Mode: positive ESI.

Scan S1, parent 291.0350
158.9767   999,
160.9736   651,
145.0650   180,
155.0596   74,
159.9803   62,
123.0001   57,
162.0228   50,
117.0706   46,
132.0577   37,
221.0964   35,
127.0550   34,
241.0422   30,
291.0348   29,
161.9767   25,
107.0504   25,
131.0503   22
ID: Tentative composition C16H13Cl2O+. (p = 0.89). RT = 334 s.
Peak assignments: m/z 117.0706 C9H9+ | m/z 123.0001 C7H4Cl+ | m/z 145.0650 C10H9O+ | m/z 158.9767 C7H5Cl2+ | m/z 291.0348 precursor

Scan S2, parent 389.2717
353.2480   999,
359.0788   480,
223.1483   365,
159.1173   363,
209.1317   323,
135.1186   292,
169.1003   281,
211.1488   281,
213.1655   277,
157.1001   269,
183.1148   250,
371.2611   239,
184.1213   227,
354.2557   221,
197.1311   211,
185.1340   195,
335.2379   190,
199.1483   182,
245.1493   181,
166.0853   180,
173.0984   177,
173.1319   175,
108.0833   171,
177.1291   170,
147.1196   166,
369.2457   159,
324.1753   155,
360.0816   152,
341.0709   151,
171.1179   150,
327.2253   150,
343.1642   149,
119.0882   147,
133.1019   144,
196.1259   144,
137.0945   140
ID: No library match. No formula scored well. Mass differences fit H2O to 371.2611, 3 H2O to 335.2379. Fragments with one fitting formula: 173.1319 C13H17+, 169.1003 C13H13+, 159.1173 C12H15+, 157.1001 C12H13+, 133.1019 C10H13+. RT = 330 s

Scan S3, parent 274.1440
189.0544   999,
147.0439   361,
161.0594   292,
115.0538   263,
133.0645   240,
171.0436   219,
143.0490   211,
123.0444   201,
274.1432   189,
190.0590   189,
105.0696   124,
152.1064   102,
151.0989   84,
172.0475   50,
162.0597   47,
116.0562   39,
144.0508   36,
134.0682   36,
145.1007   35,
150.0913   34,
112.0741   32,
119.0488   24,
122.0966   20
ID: [M+H]+ of C16H19NO3; best candidate, uncertain: O=C(C=CC=Cc1ccc(O)c(O)c1)N1CCCCC1. (p = 0.65). RT = 338 s.
Candidates for C16H19NO3 [M+H]+, with the chance of each: O=C(C=CC=Cc1ccc(O)c(O)c1)N1CCCCC1, p=0.65 | O=C(C=CC=Cc1cccc(O)c1O)N1CCCCC1 (in silico), p=0.03 | not listed, p=0.32
Peak assignments: m/z 105.0696 C8H9+ | m/z 115.0538 C9H7+ | m/z 123.0444 C7H7O2+ | m/z 133.0645 C9H9O+ | m/z 143.0490 C10H7O+ | m/z 147.0439 C9H7O2+ | m/z 152.1064 C9H14NO+ | m/z 161.0594 C10H9O2+ | m/z 171.0436 C11H7O2+ | m/z 189.0544 C11H9O3+ | m/z 274.1432 precursor

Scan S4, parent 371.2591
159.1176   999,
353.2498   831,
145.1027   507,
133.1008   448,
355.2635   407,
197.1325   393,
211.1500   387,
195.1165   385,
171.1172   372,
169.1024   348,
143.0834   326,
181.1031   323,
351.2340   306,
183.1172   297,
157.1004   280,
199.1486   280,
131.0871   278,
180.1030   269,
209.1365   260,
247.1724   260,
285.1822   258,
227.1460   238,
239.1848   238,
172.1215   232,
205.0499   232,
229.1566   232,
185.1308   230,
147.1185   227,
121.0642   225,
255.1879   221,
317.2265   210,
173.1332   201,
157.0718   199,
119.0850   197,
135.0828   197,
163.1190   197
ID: The ion is C24H35O3+. RT = 331 s

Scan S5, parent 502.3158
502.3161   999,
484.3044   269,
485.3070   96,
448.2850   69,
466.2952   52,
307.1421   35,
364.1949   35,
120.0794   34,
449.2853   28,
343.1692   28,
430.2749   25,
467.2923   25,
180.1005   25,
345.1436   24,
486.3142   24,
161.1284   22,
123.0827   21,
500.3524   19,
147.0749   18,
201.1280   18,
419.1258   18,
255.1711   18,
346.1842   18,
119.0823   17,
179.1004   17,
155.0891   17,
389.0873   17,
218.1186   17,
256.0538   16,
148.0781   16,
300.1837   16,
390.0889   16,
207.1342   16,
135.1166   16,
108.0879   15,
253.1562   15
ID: Tentative composition C29H44NO6+. (p = 0.56). RT = 339 s.
Peak assignments: m/z 120.0794 C8H10N+ | m/z 135.1166 C10H15+ | m/z 180.1005 C10H14NO2+ | m/z 201.1280 C14H17O+ | m/z 307.1421 C16H21NO5+• | m/z 430.2749 C29H36NO2+ | m/z 448.2850 C29H38NO3+ | m/z 466.2952 C29H40NO4+ | m/z 484.3044 C29H42NO5+ | m/z 502.3161 precursor

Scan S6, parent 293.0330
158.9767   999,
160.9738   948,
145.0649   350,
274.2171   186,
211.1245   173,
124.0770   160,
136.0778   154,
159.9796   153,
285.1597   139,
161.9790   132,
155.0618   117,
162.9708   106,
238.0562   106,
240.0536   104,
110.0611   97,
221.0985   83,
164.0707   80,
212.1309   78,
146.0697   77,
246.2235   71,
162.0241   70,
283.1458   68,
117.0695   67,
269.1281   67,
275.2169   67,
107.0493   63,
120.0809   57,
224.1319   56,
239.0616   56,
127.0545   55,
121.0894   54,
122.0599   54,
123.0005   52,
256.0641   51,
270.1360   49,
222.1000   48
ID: Reads as calcium adduct ion (CaC10H14O6Na+). (p = 0.53). RT = 329 s

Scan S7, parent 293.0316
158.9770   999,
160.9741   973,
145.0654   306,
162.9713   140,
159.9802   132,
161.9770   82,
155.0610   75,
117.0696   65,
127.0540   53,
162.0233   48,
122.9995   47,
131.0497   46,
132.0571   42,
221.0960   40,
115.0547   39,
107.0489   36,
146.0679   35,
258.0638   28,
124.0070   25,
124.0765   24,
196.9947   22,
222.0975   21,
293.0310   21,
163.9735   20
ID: Reads as calcium adduct ion (CaC10H14O6Na+). (p = 0.53). RT = 332 s

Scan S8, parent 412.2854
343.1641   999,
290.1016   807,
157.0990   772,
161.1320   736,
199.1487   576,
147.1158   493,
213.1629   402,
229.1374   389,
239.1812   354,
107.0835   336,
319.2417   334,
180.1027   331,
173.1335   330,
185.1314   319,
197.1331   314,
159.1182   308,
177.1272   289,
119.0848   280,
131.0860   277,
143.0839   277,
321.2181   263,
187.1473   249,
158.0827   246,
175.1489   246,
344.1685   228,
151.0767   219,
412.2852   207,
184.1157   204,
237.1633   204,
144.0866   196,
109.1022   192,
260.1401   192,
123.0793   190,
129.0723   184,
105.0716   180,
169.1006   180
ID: Tentative composition C26H38NO3+. This ion alone may not settle the call. RT = 334 s

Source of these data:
Organisms in the study include: Homo sapiens, Rattus norvegicus
Instrument: maXis
Preparation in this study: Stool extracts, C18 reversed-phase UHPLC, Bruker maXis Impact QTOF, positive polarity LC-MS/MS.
Material: stool
Method: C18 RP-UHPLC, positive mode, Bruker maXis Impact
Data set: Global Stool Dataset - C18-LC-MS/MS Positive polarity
Keywords: Stool
MassIVE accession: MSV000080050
